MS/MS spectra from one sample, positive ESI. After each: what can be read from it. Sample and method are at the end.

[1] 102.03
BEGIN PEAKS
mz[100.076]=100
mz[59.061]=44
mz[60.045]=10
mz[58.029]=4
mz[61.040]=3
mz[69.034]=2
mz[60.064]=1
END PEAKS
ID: No confident formula. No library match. It comes off at 15.4 min.

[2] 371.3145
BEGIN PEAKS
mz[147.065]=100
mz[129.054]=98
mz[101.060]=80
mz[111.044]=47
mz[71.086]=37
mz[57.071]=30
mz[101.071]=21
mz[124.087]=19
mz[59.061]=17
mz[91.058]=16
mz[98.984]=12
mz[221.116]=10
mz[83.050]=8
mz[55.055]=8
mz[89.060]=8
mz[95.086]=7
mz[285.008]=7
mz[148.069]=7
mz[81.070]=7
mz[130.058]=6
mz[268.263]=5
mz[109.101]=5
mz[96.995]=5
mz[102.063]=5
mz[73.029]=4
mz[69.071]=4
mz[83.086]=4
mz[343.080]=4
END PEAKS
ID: Low-mass fragments fit 124.087 C6H10N3+, 111.044 C6H7O2+, 109.101 C8H13+, 101.060 C5H9O2+, 95.086 C7H11+, 89.060 C4H9O2+, 83.050 C5H7O+, 81.070 C6H9+, 71.086 C5H11+, 59.061 C2H7N2+, 57.071 C4H9+, 55.055 C4H7+. No confident formula. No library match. It comes off at 15.5 min.

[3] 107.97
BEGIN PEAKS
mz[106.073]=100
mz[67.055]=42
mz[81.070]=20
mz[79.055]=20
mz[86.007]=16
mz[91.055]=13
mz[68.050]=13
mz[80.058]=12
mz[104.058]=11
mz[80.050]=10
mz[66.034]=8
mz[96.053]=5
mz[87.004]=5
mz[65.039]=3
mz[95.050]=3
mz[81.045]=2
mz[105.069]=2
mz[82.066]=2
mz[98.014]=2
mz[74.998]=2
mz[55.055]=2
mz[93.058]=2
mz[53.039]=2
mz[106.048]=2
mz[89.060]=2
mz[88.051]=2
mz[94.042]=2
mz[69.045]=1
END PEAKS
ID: No confident formula. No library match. It comes off at 15.1 min.

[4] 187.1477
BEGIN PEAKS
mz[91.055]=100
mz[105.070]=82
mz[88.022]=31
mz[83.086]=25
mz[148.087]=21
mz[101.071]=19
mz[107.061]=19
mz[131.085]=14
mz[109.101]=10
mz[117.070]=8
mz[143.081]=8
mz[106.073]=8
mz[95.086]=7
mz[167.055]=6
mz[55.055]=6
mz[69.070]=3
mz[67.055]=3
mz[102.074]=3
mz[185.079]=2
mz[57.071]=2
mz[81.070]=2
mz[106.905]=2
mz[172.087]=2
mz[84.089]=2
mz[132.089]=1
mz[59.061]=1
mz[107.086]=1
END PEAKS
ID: Low-mass fragments fit 131.085 C10H11+, 117.070 C9H9+, 109.101 C8H13+, 105.070 C8H9+, 95.086 C7H11+, 91.055 C7H7+, 83.086 C6H11+. Often a marker: 91.055 (benzyl or tropylium); isomers are possible. No confident formula. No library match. It comes off at 15.8 min.

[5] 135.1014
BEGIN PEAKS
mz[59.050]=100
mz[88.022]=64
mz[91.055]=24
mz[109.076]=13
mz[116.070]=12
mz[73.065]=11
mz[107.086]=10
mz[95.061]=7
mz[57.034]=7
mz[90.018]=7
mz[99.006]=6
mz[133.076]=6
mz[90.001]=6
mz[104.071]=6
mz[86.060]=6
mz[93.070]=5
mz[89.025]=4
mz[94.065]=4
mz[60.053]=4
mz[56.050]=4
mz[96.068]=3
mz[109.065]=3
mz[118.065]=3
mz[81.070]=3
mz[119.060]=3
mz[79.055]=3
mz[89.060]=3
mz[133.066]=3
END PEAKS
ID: Low-mass fragments fit 104.071 C4H10NO2+, 73.065 C4H9O+, 59.050 C3H7O+. No confident formula. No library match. It comes off at 15.2 min.

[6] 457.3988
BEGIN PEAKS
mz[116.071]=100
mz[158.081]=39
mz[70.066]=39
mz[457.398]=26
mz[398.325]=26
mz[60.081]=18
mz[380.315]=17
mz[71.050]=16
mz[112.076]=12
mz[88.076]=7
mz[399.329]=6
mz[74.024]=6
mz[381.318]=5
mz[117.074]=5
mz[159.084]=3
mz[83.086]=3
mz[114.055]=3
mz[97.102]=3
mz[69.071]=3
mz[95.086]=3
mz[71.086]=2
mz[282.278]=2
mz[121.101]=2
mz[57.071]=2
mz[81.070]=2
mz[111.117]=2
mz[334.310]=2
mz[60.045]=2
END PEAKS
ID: Low-mass fragments fit 116.071 C5H10NO2+, 112.076 C6H10NO+, 88.076 C4H10NO+, 74.024 C2H4NO2+, 71.050 C4H7O+, 70.066 C4H8N+, 60.081 C3H10N+. Often a marker: 70.066 (proline immonium); isomers are possible. No confident formula. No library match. It comes off at 15.3 min.

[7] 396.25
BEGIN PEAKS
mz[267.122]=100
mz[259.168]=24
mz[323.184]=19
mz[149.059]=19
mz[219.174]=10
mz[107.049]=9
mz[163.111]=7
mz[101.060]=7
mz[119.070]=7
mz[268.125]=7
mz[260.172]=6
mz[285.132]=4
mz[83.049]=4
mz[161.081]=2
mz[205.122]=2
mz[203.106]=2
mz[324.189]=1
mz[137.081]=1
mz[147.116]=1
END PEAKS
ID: Low-mass fragments fit 119.070 C5H11O3+, 107.049 C7H7O+, 101.060 C5H9O2+. No confident formula. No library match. It comes off at 14.9 min.

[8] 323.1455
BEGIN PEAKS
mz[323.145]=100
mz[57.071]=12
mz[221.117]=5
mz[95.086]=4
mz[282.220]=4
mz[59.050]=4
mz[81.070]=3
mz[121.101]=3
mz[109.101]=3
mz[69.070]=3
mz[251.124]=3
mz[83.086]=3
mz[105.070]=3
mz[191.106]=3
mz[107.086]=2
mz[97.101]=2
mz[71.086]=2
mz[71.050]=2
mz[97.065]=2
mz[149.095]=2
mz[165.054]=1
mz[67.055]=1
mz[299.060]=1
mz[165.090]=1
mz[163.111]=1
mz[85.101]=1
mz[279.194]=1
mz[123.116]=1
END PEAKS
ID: Low-mass fragments fit 121.101 C9H13+, 109.101 C8H13+, 107.086 C8H11+, 105.070 C8H9+, 97.101 C7H13+, 97.065 C6H9O+, 95.086 C7H11+, 85.101 C6H13+, 83.086 C6H11+, 81.070 C6H9+, 71.086 C5H11+, 71.050 C4H7O+, 69.070 C5H9+, 67.055 C5H7+, 59.050 C3H7O+, 57.071 C4H9+. No confident formula. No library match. It comes off at 15.5 min.

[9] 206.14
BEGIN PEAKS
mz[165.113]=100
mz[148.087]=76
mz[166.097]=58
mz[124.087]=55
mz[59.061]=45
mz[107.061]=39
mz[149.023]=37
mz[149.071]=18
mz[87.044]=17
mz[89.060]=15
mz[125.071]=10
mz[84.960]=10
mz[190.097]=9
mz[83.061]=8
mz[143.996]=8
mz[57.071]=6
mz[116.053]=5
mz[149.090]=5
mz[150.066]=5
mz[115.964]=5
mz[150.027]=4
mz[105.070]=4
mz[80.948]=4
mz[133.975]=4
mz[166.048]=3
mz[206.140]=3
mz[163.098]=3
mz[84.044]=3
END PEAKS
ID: Low-mass fragments fit 124.087 C6H10N3+, 107.061 C6H7N2+, 89.060 C4H9O2+, 87.044 C4H7O2+, 83.061 C4H7N2+, 59.061 C2H7N2+, 57.071 C4H9+. Often a marker: 89.060 (polyethylene glycol unit); isomers are possible. No confident formula. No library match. It comes off at 15.1 min.

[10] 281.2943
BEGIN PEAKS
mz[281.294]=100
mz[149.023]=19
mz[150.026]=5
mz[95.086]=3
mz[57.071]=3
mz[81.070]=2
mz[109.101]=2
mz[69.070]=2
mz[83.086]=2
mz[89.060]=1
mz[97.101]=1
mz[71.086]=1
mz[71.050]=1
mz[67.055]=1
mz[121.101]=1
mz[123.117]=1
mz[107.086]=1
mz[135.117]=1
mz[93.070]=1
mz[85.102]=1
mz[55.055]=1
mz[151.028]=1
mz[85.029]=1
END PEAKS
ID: Low-mass fragments fit 109.101 C8H13+, 97.101 C7H13+, 95.086 C7H11+, 83.086 C6H11+, 81.070 C6H9+, 71.086 C5H11+, 71.050 C4H7O+, 69.070 C5H9+, 67.055 C5H7+, 57.071 C4H9+. No confident formula. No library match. It comes off at 15.4 min.

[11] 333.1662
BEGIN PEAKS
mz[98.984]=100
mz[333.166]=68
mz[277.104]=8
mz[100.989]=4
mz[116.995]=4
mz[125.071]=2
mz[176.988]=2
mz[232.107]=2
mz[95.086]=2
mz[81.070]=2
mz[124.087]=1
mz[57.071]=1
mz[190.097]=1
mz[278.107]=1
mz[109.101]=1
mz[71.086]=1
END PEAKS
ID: No confident formula. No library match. It comes off at 15.3 min.

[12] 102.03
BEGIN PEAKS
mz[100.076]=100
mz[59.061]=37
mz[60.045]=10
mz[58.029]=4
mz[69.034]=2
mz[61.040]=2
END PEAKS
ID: No confident formula. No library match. It comes off at 14.7 min.

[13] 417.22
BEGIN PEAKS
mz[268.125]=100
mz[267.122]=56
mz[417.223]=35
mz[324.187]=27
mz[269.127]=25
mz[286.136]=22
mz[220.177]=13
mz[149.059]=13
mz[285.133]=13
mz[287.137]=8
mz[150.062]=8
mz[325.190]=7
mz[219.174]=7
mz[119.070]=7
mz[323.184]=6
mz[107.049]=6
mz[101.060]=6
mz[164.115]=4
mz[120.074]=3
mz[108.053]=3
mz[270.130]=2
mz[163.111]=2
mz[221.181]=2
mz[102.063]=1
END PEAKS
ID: Low-mass fragments fit 119.070 C5H11O3+, 107.049 C7H7O+, 101.060 C5H9O2+. No confident formula. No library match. It comes off at 14.9 min.

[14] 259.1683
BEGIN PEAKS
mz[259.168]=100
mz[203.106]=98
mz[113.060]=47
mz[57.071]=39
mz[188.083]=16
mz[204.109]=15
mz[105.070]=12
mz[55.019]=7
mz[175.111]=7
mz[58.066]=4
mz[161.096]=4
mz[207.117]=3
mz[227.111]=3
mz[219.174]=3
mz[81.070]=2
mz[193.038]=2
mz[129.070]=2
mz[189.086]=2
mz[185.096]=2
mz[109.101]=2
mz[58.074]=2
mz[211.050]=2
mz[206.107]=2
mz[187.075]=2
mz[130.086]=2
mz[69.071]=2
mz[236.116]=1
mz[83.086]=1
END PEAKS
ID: Low-mass fragments fit 113.060 C6H9O2+, 105.070 C8H9+, 57.071 C4H9+, 55.019 C3H3O+. No confident formula. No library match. It comes off at 14.9 min.

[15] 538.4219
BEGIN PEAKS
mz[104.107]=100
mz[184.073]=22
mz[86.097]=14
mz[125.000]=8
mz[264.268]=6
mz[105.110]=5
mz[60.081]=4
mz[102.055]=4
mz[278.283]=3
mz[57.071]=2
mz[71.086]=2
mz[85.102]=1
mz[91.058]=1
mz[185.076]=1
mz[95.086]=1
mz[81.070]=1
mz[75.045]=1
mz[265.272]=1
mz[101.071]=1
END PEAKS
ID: Low-mass fragments fit 104.107 C5H14NO+, 86.097 C5H12N+. Often a marker: 104.107 (choline); isomers are possible. No confident formula. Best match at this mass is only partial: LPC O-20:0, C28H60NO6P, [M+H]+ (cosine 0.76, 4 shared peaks). It comes off at 16.2 min.

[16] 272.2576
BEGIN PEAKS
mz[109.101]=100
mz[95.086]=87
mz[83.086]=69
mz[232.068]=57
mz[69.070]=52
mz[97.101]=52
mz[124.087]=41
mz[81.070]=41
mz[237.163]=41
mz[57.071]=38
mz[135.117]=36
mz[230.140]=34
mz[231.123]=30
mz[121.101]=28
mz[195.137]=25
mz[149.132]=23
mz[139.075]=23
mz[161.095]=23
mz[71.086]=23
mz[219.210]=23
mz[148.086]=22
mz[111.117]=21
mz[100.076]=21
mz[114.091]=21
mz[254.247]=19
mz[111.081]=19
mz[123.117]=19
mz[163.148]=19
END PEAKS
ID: Low-mass fragments fit 114.091 C6H12NO+, 111.117 C8H15+, 100.076 C5H10NO+, 97.101 C7H13+, 83.086 C6H11+, 71.086 C5H11+, 69.070 C5H9+, 57.071 C4H9+. No confident formula. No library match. It comes off at 15.4 min.

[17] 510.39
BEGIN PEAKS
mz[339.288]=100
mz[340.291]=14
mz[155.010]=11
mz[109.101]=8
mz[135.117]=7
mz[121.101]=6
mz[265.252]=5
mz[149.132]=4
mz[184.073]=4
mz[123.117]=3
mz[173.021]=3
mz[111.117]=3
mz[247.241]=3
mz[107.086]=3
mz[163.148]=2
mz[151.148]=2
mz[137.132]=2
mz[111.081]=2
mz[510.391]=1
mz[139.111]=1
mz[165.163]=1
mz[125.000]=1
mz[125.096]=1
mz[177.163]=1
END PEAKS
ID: Low-mass fragments fit 121.101 C9H13+, 109.101 C8H13+. No confident formula. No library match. It comes off at 14.6 min.

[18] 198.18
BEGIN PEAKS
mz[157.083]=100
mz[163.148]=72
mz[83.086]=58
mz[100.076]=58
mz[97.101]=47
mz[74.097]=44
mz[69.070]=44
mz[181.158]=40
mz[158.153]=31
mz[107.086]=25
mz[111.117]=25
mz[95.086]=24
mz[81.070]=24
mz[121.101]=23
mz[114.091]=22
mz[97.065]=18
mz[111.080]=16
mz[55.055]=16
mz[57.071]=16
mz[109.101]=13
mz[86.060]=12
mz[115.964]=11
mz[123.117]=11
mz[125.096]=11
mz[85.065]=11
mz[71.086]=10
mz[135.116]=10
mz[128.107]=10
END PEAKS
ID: No confident formula. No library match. It comes off at 15.9 min.

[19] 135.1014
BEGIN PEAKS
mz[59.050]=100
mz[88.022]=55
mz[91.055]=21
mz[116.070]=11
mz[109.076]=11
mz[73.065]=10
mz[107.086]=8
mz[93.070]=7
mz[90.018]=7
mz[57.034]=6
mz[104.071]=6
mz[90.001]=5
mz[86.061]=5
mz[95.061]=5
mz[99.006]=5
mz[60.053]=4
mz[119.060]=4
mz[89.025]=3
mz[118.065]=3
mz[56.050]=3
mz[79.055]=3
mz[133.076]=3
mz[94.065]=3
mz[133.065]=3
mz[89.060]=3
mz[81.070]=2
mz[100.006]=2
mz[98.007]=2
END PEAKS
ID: Low-mass fragments fit 104.071 C4H10NO2+, 73.065 C4H9O+, 59.050 C3H7O+. No confident formula. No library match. It comes off at 14.8 min.

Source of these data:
Organism: Nostoc punctiforme
Acquired on: Q Exactive
Preparation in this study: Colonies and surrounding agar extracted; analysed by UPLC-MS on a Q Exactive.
Medium: BG11 agar (with nitrogen)
Genotype: wild type
Strain: ATCC 29133 (PCC 73102)
Extract: colony and surrounding agar
Study: Nostoc punctiforme ATCC 29133
